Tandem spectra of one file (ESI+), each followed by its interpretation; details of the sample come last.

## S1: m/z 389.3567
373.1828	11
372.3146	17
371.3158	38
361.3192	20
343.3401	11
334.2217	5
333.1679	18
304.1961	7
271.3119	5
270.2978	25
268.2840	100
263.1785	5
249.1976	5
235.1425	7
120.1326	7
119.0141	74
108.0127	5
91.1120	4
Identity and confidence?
Ion formula C25H45N2O+; adduct and structure open. This scan alone may not settle the call. RT = 2122 s

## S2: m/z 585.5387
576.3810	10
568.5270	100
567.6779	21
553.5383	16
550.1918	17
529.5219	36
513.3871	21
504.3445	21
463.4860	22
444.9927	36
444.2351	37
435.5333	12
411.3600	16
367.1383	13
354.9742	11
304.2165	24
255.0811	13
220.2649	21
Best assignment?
Best ion formula, uncertain: C36H70N2NaO2+. This ion alone may not settle the call. RT = 2089 s

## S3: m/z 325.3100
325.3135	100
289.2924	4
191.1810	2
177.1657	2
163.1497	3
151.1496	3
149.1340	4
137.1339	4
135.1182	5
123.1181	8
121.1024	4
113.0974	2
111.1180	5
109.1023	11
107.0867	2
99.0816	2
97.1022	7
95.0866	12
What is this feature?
Fragments: 123.1181 C9H15+, 109.1023 C8H13+, 95.0866 C7H11+. C21H41O2+; most likely C21H40O2 as [M+H]+. No structure assigned. RT = 2175 s

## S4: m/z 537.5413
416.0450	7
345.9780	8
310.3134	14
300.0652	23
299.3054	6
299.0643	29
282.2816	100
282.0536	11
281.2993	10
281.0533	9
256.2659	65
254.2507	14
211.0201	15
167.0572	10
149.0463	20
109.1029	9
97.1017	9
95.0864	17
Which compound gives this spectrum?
Assigned ions: 310.3134 C20H40NO+, 282.2816 C18H36NO+, 281.2993 C18H37N2+, 256.2659 C16H34NO+, 254.2507 C16H32NO+, 95.0864 C7H11+. Best ion formula, uncertain: C34H69N2O2+. RT = 2091 s.
Structure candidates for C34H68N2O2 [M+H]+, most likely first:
- N-[1-(hexadecanoylamino)ethyl]hexadecanamide, CCCCCCCCCCCCCCCC(=O)NC(C)NC(=O)CCCCCCCCCCCCCCC, p=0.25
- other, p=0.75

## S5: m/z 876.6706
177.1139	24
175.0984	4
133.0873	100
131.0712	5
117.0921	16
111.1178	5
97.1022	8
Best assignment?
Assigned ions: 177.1139 C8H17O4+, 133.0873 C6H13O3+, 117.0921 C6H13O2+, 97.1022 C7H13+. [M+NH4]+ of C44H90O15; a weak lead is CCCCCCCCCCCCCCCCOCCOCCOCCOCCOCCOCCOCCOCCOCCOCCOCCOCCOCCOCCO or something close to it. Likely class: Organooxygen compounds. RT = 2132 s.
Structure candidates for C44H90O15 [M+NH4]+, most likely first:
- CCCCCCCCCCCCCCCCOCCOCCOCCOCCOCCOCCOCCOCCOCCOCCOCCOCCOCCOCCO, p=0.40
- other, p=0.60

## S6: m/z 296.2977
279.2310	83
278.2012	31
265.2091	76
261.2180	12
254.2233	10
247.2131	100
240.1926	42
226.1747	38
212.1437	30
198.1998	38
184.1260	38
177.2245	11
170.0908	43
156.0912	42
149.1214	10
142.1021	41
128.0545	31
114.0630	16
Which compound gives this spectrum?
Formula: undetermined. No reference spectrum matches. RT = 2066 s

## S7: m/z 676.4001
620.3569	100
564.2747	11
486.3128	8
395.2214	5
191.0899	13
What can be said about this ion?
Candidate ion formulas, none certain: C37H59NO8P+, score 0.09. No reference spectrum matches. RT = 2069 s

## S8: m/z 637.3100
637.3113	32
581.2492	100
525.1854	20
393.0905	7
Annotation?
Neutral losses: C4H8 to 581.2492. Candidate ion formulas, none certain: C29H49O15+, score 0.38. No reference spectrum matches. RT = 2141 s

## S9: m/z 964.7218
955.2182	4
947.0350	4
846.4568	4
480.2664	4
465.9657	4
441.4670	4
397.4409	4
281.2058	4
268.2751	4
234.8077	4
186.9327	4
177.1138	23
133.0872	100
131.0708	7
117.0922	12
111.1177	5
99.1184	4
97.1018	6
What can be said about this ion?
Peaks explained: 177.1138 C8H17O4+, 133.0872 C6H13O3+. [M+NH4]+ of C48H98O17; a weak lead is CCCCCCCCCCCCCCCCOCCOCCOCCOCCOCCOCCOCCOCCOCCOCCOCCOCCOCCOCCOCCOCCO or something close to it. Likely class: Organooxygen compounds. RT = 2084 s.
Structure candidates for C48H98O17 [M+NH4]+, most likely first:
- CCCCCCCCCCCCCCCCOCCOCCOCCOCCOCCOCCOCCOCCOCCOCCOCCOCCOCCOCCOCCOCCO, p=0.28
- other, p=0.72

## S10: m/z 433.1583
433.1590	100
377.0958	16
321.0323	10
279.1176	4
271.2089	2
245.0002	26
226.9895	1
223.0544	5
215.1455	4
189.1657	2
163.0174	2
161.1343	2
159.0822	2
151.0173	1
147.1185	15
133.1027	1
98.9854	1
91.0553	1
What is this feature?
Neutral losses: C4H8 to 377.0958. Candidate ion formulas, none certain: C20H25N4O5S+, score 0.14. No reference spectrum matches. RT = 2030 s

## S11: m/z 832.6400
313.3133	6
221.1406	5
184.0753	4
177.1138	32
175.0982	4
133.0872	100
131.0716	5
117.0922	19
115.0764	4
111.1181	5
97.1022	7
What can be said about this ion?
Fragment formulas: 177.1138 C8H17O4+, 133.0872 C6H13O3+, 117.0922 C6H13O2+. [M+NH4]+ of C42H86O14; a weak lead is CCCCCCCCCCCCCCCCOCCOCCOCCOCCOCCOCCOCCOCCOCCOCCOCCOCCOCCO or something close to it. Likely class: Organooxygen compounds. RT = 2172 s.
Structure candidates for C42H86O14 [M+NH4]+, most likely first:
- CCCCCCCCCCCCCCCCOCCOCCOCCOCCOCCOCCOCCOCCOCCOCCOCCOCCOCCO, p=0.46
- other, p=0.54

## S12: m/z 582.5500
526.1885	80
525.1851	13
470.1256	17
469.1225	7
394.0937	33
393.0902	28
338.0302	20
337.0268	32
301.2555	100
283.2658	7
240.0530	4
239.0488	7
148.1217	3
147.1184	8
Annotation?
Best ion formula, uncertain: C36H72NO4+. Some main peaks are unassigned, so the spectrum may be mixed. RT = 2069 s

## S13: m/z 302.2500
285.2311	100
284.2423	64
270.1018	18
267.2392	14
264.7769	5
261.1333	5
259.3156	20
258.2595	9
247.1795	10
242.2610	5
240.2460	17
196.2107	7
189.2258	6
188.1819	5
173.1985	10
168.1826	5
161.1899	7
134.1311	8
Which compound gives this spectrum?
Neutral losses: H2O to 284.2423. Best ion formula, uncertain: C18H33NNaO+. This ion alone may not settle the call. RT = 2059 s

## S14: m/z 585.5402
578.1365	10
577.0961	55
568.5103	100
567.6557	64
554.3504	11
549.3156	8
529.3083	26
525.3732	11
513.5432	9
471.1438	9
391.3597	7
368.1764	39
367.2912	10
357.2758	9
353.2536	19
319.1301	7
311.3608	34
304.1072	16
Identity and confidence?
Ion formula C36H70N2NaO2+; adduct and structure open. This ion alone may not settle the call. Some main peaks are unassigned, so the spectrum may be mixed. RT = 2178 s

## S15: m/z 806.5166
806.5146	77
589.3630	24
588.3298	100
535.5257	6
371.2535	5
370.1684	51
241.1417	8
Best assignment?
C48H69N3NaO6+; most likely C48H69N3O6 as [M+Na]+. No structure assigned. Likely class: Benzene and substituted derivatives. This scan alone may not settle the call. RT = 2127 s.
Structure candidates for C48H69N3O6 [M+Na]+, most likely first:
- Irganox 3114, CC(C)(C)c1cc(Cn2c(=O)n(Cc3cc(C(C)(C)C)c(O)c(C(C)(C)C)c3)c(=O)n(Cc3cc(C(C)(C)C)c(O)c(C(C)(C)C)c3)c2=O)cc(C(C)(C)C)c1O, p=0.30
- other, p=0.70

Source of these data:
Source: Mus musculus
Acquired on: LTQ Orbitrap Velos
Preparation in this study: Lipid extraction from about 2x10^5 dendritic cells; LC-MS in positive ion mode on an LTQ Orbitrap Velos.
Material: dendritic cells
Method: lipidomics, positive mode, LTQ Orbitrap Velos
Time: 4 h
Treatment: West Nile virus wild type (WNV-NY)
Dataset: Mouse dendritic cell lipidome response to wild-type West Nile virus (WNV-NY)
